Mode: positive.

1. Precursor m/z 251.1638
57.0340[202] [C3H5O+]  57.0704[174] [C4H9+]
93.0700[82] [C7H9+]  111.0442[118] [C6H7O2+]
111.0804[159] [C7H11O+]  121.0648[197] [C8H9O+]
123.0440[96] [C7H7O2+]  139.0754[267] [C8H11O2+]
149.0961[61] [C10H13O+]  177.0910[457] [C11H13O2+ loss of C4H10O]
195.1016[999] [C11H15O3+ loss of C4H8]  196.1056[54]
251.1638[73] [C15H23O3+ precursor]
Interpretation: C15H23O3+; most likely C15H22O3 as [M+H]+. No structure assigned. Observed at 3.0 min.

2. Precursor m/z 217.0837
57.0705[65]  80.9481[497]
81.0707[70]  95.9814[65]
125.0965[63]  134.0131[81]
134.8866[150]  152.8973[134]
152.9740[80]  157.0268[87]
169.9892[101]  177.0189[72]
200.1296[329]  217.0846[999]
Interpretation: The ion is C11H14NaO3+. Another ion of the same compound would help confirm this. Observed at 3.2 min.

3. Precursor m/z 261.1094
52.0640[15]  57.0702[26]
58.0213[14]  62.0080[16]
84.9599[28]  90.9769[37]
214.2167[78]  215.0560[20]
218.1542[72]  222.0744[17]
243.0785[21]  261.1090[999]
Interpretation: Best ion formula, uncertain: C13H18NaO4+. A better scan would help confirm this. Observed at 3.0 min.

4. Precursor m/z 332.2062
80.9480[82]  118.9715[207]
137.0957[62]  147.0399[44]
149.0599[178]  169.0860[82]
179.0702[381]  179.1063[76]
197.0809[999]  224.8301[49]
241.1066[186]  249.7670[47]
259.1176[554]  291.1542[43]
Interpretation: C16H30NO6+; most likely C16H26O6 as [M+NH4]+. No structure assigned. Some main peaks are unassigned, so the spectrum may be mixed. Observed at 3.2 min.

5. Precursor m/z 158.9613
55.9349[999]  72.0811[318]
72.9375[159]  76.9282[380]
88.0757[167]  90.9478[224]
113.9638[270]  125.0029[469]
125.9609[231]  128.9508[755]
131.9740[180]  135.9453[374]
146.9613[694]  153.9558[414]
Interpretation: Likely inorganic or metal-containing ion. Observed at 3.2 min.

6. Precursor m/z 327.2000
73.0286[164] [C3H5O2+]  80.9479[86]
87.0442[79] [C4H7O2+]  89.0598[999] [C4H9O2+ from *CCOCCO]
133.0859[582] [C6H13O3+ from *CCOCCOCCO]  177.1125[106] [C8H17O4+ from *CCOCCOCCOCCO]
283.1751[166] [C12H27O7+ loss of C2H4O]
Interpretation: Likely heptaethylene glycol, OCCOCCOCCOCCOCCOCCOCCO (C14H30O8, [M+H]+). Class: Organooxygen compounds. Observed at 3.2 min.
Candidates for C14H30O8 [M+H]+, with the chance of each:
  heptaethylene glycol, OCCOCCOCCOCCOCCOCCOCCO 73%
  other 27%

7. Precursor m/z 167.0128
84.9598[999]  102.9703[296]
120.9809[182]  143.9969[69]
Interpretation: Likely inorganic or metal-containing ion. Observed at 3.1 min.

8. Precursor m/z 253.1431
57.0704[429] [C4H9+]  59.0609[106]
73.0288[127] [C3H5O2+]  80.9481[128]
82.9450[102]  87.0443[737] [C4H7O2+]
109.0648[131] [C7H9O+]  127.0753[130] [C7H11O2+]
131.0703[145] [C6H11O3+]  151.0752[127] [C9H11O2+]
179.0707[129] [C10H11O3+ loss of C4H10O]  197.0805[626] [C10H13O4+ loss of C4H8]
207.1378[999] [C13H19O2+ loss of CH2O2]  253.1436[917] [C14H21O4+ precursor]
Interpretation: C14H21O4+; most likely C14H20O4 as [M+H]+. No structure assigned. Observed at 3.2 min.

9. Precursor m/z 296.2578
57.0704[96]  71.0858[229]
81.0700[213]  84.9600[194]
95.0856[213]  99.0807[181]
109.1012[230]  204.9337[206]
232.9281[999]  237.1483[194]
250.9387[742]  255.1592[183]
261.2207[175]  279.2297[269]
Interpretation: The ion is C18H34NO2+. Some main peaks are unassigned, so the spectrum may be mixed. Observed at 3.1 min.

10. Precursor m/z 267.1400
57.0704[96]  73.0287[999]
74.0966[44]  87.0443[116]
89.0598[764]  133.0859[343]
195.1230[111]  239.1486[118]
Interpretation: Fragments with one fitting formula: 89.0598 C4H9O2+, 87.0443 C4H7O2+, 73.0287 C3H5O2+, 57.0704 C4H9+. Often a marker: 89.0598 (polyethylene glycol unit); isomers are possible. Observed at 3.2 min.

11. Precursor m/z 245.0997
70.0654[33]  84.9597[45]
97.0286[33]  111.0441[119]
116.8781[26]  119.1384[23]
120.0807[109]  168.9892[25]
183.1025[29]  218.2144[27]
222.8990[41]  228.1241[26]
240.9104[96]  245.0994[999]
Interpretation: Fragments with one fitting formula: 120.0807 C8H10N+, 70.0654 C4H8N+. Often a marker: 120.0807 (phenylalanine immonium), 70.0654 (proline immonium); isomers are possible. Observed at 3.2 min.

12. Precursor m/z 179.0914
56.9653[442]  73.0287[999] [C3H5O2+]
81.0701[72] [C6H9+ loss of CH6O5]  89.0596[115] [C4H9O2+ loss of C3H6O3]
95.0857[43]  97.9914[145]
116.0019[170]  119.0490[84]
119.0852[50]  123.1167[165]
133.1013[68]  135.1165[179]
155.9747[45]
Interpretation: Best ion formula, uncertain: C7H15O5+. Observed at 3.1 min.
Candidates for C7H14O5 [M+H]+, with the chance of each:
  2-[2-(2-hydroxyethoxy)ethoxy]ethyl formate, O=COCCOCCOCCO 40%
  other 60%

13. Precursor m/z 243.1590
81.0700[217] [C6H9+]  95.0857[277] [C7H11+]
105.0698[101] [C8H9+]  119.0856[196] [C9H11+]
123.0805[181] [C8H11O+]  133.1012[119] [C10H13+]
135.1171[118] [C10H15+]  137.1324[113] [C10H17+]
161.1326[870] [C12H17+ loss of CH6O4]  171.1168[179] [C13H15+ loss of H8O4]
179.1430[482] [C12H19O+ loss of CH2O2 + H2O]  189.1274[260] [C13H17O+ loss of 3 H2O]
207.1390[104] [C13H19O2+ loss of 2 H2O]  243.1590[999] [C13H23O4+ precursor]
Interpretation: Tentatively the lipid FA 13:2;O2 (C13H22O4, [M+H]+). Observed at 3.1 min.

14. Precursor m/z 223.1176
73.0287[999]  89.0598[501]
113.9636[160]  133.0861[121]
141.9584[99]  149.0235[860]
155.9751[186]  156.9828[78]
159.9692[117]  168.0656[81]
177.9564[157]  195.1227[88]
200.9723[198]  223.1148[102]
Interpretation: Tentatively 2-[2-[2-(2-hydroxyethoxy)ethoxy]ethoxy]ethyl formate, O=COCCOCCOCCOCCO (C9H18O6, [M+H]+). Observed at 3.2 min.

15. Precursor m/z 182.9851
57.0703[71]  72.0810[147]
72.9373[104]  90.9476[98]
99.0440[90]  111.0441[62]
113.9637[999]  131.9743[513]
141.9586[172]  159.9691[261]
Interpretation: Likely inorganic or metal-containing ion. Observed at 3.1 min.

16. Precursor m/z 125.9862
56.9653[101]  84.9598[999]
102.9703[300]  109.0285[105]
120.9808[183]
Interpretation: Reads as calcium adduct ion (CaC3H4NO2+). Observed at 3.2 min.

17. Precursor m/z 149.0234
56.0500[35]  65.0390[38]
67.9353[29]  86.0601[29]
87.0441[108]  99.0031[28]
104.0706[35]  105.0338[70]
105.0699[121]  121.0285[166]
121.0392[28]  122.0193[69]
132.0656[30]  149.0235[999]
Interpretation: Best ion formula, uncertain: C8H5O3+. May be an in-source fragment. Observed at 3.2 min.

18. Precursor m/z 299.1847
57.0704[999] [C4H9+]  62.9822[173]
87.0444[307] [C4H7O2+]  89.0598[456] [C4H9O2+]
111.0804[314] [C7H11O+]  123.0805[157] [C8H11O+]
125.0962[126] [C8H13O+]  133.0860[356] [C6H13O3+]
179.1068[137] [C11H15O2+]  191.1427[187] [C13H19O+]
237.1488[147] [C14H21O3+ loss of C2H6O2]  255.1330[142]
283.1741[163]  299.1869[190] [C16H27O5+ precursor]
Interpretation: Best ion formula, uncertain: C16H27O5+. Observed at 3.1 min.

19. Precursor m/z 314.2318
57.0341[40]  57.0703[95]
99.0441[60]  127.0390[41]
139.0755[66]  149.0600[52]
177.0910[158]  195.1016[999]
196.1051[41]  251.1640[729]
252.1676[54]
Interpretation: The ion is C17H32NO4+. A better scan would help confirm this. Some main peaks are unassigned, so the spectrum may be mixed. Observed at 3.0 min.

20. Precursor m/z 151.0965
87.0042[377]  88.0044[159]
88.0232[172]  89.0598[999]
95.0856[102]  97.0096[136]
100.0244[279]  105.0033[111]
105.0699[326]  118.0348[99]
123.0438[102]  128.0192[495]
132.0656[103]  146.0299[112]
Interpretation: The ion is C6H15O4+. A better scan would help confirm this. Some main peaks are unassigned, so the spectrum may be mixed. Observed at 3.2 min.

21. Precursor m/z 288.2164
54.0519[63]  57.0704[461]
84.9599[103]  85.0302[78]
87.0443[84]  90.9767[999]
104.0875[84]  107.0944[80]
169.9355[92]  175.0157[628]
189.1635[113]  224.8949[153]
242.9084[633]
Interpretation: Best ion formula, uncertain: C15H30NO4+. A better scan would help confirm this. Some main peaks are unassigned, so the spectrum may be mixed. Observed at 3.1 min.

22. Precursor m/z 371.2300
73.0287[190] [C3H5O2+]  80.9481[82]
87.0440[103] [C4H7O2+]  89.0598[999] [C4H9O2+]
133.0859[528] [C6H13O3+]  177.1122[113] [C8H17O4+]
327.2013[87] [C14H31O8+ loss of C2H4O]
Interpretation: [M+H]+ of C16H34O9; probably Octaethylene glycol, OCCOCCOCCOCCOCCOCCOCCOCCO or a near isomer. Observed at 3.2 min.
Candidates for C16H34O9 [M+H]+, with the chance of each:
  Octaethylene glycol, OCCOCCOCCOCCOCCOCCOCCOCCO 46%
  other 54%

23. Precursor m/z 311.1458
73.0287[627] [C3H5O2+]  80.9480[82]
89.0597[708] [C4H9O2+]  108.0442[36]
133.0860[318] [C6H13O3+]  135.0781[102] [C7H12NaO+]
156.0113[81]  156.0766[82]
177.1124[98] [C8H17O4+]  209.0789[77] [C9H14NaO4+]
239.1488[41] [C10H23O6+ loss of C4HNa]  283.1747[81]
311.1458[999] [C14H24NaO6+ precursor]
Interpretation: C14H24NaO6+; most likely C14H24O6 as [M+Na]+. No structure assigned. Observed at 3.1 min.

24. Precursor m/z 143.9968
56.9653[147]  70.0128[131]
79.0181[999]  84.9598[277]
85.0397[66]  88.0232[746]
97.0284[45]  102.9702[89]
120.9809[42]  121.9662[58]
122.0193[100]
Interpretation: Fragments with one fitting formula: 79.0181 C5H3O+. Observed at 3.1 min.

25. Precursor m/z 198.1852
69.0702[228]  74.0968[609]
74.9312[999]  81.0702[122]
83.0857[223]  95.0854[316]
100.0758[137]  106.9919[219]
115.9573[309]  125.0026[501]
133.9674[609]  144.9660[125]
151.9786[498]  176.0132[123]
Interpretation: The ion is C12H24NO+. A better scan would help confirm this. Some main peaks are unassigned, so the spectrum may be mixed. Observed at 3.0 min.

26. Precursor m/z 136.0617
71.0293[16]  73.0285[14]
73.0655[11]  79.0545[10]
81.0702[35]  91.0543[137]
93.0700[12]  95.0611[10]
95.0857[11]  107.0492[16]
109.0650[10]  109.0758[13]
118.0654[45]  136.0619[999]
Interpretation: Best ion formula, uncertain: C5H6N5+. Observed at 3.2 min.

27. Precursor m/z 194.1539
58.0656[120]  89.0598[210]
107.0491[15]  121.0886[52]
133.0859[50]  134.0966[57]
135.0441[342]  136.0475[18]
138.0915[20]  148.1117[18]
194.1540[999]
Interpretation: The ion is C12H20NO+. A better scan would help confirm this. Observed at 3.1 min.

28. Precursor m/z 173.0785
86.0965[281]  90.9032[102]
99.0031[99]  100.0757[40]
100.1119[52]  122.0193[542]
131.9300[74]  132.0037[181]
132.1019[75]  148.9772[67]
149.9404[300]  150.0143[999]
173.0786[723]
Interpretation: Unknown. Observed at 3.2 min.

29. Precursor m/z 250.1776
57.0704[68] [C4H9+]  73.0287[41] [C3H5O2+]
80.9479[102]  138.0910[62] [C8H12NO+]
194.1540[999] [C12H20NO+ loss of CH5NaO]  250.1782[208] [C13H25NNaO2+ precursor]
Interpretation: C13H25NNaO2+; most likely C13H25NO2 as [M+Na]+. No structure assigned. Another ion of the same compound would help confirm this. Observed at 3.1 min.

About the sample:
Source given for the study: environmental samples
MS platform: Q Exactive
Preparation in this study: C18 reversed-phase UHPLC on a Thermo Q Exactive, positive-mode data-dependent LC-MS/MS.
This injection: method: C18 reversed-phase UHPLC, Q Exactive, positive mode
Title: EMP 500 Metabolomics
Keywords: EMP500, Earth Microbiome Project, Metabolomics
